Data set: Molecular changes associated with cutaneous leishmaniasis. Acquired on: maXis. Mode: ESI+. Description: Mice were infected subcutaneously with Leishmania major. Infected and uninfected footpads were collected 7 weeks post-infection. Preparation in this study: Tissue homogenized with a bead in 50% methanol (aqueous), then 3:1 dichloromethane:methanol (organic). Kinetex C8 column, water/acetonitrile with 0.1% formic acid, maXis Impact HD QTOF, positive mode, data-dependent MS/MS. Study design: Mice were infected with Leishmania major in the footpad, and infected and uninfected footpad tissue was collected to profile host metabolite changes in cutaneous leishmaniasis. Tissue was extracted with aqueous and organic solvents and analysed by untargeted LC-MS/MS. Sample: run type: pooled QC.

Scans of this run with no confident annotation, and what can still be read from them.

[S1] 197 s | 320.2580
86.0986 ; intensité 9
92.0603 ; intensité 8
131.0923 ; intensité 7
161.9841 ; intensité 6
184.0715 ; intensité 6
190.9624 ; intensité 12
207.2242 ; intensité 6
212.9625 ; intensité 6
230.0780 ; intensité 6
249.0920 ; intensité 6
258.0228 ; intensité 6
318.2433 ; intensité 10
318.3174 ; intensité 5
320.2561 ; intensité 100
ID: No formula scored well. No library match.

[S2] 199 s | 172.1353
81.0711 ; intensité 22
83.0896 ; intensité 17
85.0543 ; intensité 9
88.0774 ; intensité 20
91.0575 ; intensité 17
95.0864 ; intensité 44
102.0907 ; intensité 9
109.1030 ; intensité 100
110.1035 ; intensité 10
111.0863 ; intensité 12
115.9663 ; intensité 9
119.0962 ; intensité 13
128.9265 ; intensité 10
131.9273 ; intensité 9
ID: Losses from the precursor: C3H9NO2 to 81.0711. Fragments with one fitting formula: 95.0864 C7H11+, 81.0711 C6H9+. No formula scored well. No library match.

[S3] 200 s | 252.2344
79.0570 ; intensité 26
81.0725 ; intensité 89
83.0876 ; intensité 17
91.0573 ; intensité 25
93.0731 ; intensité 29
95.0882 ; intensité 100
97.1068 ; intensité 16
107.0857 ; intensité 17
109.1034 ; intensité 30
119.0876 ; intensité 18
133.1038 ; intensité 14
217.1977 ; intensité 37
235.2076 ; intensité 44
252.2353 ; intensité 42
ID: Best ion formula, uncertain: C16H30NO+. Much of the strong signal is not assigned to this ion.

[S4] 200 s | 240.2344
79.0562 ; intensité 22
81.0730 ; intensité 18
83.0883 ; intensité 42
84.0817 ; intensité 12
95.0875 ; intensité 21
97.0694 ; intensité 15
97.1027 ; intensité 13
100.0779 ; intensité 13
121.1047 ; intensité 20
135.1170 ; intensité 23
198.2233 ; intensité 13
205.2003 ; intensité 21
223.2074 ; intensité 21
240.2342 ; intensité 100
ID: Losses from the precursor: NH3 to 223.2074, C2H2O to 198.2233. Fragments with one fitting formula: 84.0817 C5H10N+. Possible markers: 84.0817 (lysine or pipecolate immonium). No formula scored well. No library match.

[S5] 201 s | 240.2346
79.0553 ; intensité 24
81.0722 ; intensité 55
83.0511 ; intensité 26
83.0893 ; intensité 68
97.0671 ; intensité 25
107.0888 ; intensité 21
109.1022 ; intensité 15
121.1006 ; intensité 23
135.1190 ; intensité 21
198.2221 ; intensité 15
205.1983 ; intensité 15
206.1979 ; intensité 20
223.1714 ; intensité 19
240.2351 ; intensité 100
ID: Losses from the precursor: H2O + NH3 to 205.1983. Fragments with one fitting formula: 109.1022 C8H13+. No formula scored well. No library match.

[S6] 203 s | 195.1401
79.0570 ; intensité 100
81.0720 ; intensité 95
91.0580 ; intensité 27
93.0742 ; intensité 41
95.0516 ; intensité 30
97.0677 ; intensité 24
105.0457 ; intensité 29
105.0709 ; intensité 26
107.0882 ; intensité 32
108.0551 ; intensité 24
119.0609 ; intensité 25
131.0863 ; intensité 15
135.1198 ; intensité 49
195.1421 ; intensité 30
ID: Losses from the precursor: C2H4O2 to 135.1198. Fragments with one fitting formula: 105.0709 C8H9+. No formula scored well. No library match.

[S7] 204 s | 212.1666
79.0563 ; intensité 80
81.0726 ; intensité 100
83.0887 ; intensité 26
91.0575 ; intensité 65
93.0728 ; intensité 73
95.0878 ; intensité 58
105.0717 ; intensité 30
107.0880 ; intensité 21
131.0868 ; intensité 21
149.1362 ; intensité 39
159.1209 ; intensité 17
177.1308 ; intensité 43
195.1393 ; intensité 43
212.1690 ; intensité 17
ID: Losses from the precursor: H2O + NH3 to 177.1308. No formula scored well. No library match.

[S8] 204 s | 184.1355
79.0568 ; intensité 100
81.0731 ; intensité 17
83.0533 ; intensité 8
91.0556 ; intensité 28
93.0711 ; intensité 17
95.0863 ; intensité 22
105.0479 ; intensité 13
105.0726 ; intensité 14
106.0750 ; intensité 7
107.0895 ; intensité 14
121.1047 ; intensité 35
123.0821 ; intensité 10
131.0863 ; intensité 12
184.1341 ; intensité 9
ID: Fragments with one fitting formula: 95.0863 C7H11+, 93.0711 C7H9+. No formula scored well. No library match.

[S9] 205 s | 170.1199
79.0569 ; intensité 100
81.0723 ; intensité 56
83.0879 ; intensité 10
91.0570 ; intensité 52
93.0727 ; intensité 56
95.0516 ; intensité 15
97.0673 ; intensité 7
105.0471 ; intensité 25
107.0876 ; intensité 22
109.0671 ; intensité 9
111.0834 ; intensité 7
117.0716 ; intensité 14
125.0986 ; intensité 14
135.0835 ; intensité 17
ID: Losses from the precursor: H2O + NH3 to 135.0835, CH3NO to 125.0986, C3H9NO2 to 79.0569. No formula scored well. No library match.

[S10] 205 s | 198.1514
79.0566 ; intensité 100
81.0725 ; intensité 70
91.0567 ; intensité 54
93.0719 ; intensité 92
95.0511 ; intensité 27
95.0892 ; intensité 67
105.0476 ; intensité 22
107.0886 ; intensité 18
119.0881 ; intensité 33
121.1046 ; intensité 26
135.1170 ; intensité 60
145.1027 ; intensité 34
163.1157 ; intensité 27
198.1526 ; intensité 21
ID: Losses from the precursor: H2O + NH3 to 163.1157, C3H9NO2 to 107.0886. No formula scored well. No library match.

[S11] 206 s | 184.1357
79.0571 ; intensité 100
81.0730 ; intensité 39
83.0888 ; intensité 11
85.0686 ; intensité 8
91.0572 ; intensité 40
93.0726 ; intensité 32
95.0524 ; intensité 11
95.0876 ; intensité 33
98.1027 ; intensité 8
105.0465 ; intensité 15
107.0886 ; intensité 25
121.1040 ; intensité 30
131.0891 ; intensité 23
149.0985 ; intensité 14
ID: Losses from the precursor: H2O + NH3 to 149.0985, C3H9NO2 to 93.0726. No formula scored well. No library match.

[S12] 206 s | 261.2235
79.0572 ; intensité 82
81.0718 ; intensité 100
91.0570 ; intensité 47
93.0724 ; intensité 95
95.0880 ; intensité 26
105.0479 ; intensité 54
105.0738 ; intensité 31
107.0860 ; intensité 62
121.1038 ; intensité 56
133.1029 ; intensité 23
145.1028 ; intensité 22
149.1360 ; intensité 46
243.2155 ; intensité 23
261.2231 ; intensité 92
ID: Best ion formula, uncertain: C18H29O+. The call may need more than this one scan. Much of the strong signal is not assigned to this ion.

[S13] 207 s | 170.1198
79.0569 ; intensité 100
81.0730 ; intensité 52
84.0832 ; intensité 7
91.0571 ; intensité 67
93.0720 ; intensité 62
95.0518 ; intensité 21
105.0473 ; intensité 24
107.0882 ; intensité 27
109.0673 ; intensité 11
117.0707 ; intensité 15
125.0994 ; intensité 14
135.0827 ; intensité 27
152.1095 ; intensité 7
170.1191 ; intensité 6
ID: Losses from the precursor: H2O + NH3 to 135.0827, CH3NO to 125.0994, C3H9NO2 to 79.0569. No formula scored well. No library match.

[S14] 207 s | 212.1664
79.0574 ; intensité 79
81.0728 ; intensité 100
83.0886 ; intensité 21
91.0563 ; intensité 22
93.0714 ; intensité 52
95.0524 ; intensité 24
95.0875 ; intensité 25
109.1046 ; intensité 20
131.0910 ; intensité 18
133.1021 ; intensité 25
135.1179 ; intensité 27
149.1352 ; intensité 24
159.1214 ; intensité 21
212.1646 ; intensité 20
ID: Fragments with one fitting formula: 135.1179 C10H15+. No formula scored well. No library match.

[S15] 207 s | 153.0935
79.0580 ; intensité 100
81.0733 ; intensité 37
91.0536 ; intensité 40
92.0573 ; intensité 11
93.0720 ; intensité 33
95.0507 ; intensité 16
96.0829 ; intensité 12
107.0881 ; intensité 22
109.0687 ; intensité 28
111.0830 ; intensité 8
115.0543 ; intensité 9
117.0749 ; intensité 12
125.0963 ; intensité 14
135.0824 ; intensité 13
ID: Losses from the precursor: H2O to 135.0824, CH2O2 to 107.0881, C2H4O2 to 93.0720. No formula scored well. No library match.

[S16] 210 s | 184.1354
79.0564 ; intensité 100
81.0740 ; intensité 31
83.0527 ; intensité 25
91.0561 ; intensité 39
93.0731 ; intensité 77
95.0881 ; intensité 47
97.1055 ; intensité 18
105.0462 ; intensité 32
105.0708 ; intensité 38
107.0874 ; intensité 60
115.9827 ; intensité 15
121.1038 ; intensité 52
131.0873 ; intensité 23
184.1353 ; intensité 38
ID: Losses from the precursor: C3H9NO2 to 93.0731. No formula scored well. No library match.

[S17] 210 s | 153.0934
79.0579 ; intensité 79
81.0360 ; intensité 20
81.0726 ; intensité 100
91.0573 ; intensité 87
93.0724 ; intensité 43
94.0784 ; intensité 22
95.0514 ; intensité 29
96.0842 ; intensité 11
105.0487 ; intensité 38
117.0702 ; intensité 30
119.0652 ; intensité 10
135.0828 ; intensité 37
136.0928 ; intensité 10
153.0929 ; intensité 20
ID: Losses from the precursor: H2O to 135.0828, C2H4O2 to 93.0724. No formula scored well. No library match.

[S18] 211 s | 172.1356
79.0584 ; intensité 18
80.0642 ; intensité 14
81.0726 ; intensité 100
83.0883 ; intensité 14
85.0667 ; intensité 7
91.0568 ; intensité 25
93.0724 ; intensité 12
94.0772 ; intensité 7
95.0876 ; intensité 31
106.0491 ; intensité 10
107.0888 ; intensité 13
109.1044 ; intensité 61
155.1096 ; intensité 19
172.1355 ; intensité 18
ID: Losses from the precursor: NH3 to 155.1096, C3H9NO2 to 81.0726. No formula scored well. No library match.

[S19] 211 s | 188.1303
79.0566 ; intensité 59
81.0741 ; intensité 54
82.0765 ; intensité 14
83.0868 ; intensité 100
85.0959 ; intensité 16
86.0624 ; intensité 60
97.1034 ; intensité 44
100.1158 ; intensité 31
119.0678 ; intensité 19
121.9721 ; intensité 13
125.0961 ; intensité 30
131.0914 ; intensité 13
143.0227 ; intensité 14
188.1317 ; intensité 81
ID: Fragments with one fitting formula: 83.0868 C6H11+. No formula scored well. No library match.

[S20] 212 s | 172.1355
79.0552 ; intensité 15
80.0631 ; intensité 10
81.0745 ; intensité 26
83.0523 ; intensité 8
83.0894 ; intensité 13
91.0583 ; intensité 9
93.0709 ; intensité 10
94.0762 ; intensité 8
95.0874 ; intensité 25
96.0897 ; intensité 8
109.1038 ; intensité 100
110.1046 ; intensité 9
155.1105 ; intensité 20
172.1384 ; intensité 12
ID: Losses from the precursor: NH3 to 155.1105. No formula scored well. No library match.

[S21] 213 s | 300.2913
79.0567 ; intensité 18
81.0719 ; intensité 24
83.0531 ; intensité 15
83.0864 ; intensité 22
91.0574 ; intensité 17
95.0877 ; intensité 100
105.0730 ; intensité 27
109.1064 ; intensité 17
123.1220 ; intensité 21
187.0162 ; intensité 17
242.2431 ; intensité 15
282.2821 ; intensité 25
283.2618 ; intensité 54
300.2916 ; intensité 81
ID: Best ion formula, uncertain: C18H38NO2+. Much of the strong signal is not assigned to this ion.

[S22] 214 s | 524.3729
81.0738 ; intensité 4
83.0860 ; intensité 2
86.0995 ; intensité 44
88.0410 ; intensité 4
98.9858 ; intensité 8
104.1098 ; intensité 30
125.0020 ; intensité 48
143.0137 ; intensité 5
184.0758 ; intensité 100 C12H10NO+
185.0786 ; intensité 7
242.2503 ; intensité 12
280.2654 ; intensité 5 C18H34NO+
341.3051 ; intensité 6 C21H41O3+
524.3730 ; intensité 12 precursor
ID: Ion formula C26H55NO7P+; adduct and structure open. A better scan would help confirm this. Confidence 0.93.

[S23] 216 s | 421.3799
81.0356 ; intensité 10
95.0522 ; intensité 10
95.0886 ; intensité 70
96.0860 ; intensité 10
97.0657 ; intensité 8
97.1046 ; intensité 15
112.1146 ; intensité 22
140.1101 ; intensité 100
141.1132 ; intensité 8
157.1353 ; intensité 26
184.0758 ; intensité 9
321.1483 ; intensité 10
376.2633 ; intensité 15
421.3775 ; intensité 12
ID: Fragments with one fitting formula: 97.0657 C6H9O+. No formula scored well. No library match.

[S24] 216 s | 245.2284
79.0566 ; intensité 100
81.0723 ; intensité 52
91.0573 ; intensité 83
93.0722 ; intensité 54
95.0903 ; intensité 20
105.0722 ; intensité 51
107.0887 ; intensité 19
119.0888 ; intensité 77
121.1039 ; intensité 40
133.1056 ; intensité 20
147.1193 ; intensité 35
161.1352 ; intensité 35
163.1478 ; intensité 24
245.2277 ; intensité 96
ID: Best ion formula, uncertain: C18H29+. This ion alone may not settle the call. Much of the strong signal is not assigned to this ion.

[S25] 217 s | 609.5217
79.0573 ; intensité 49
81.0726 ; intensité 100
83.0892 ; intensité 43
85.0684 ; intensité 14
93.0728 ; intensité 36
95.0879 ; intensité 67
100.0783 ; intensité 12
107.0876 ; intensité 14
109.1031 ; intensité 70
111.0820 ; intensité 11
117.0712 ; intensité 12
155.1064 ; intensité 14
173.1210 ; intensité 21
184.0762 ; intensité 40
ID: Fragments with one fitting formula: 117.0712 C9H9+. No formula scored well. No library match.

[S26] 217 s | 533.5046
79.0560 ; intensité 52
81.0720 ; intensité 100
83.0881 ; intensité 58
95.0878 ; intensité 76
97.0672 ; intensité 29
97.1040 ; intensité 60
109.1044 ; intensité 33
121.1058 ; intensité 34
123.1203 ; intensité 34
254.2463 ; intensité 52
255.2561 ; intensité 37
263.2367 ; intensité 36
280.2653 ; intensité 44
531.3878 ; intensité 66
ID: No formula scored well. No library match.

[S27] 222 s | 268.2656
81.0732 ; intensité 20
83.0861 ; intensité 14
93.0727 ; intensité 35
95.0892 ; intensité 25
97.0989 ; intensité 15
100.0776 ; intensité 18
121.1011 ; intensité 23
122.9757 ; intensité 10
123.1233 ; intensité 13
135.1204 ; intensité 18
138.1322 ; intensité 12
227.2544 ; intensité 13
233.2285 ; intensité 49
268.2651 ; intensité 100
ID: Losses from the precursor: H2O + NH3 to 233.2285. Fragments with one fitting formula: 83.0861 C6H11+. No formula scored well. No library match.

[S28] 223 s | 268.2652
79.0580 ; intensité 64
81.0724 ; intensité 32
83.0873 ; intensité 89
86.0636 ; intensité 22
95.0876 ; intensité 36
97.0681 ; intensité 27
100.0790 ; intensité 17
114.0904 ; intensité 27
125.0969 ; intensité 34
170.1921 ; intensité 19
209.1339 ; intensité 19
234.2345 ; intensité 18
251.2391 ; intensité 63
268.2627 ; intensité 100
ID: Losses from the precursor: NH3 to 251.2391. No formula scored well. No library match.

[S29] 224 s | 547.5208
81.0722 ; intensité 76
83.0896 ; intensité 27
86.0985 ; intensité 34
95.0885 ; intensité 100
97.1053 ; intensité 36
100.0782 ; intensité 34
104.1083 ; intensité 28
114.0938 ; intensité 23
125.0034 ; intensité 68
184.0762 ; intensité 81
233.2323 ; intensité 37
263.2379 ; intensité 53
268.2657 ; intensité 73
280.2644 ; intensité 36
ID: Fragments with one fitting formula: 104.1083 C5H14NO+. Possible markers: 104.1083 (choline). No formula scored well. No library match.
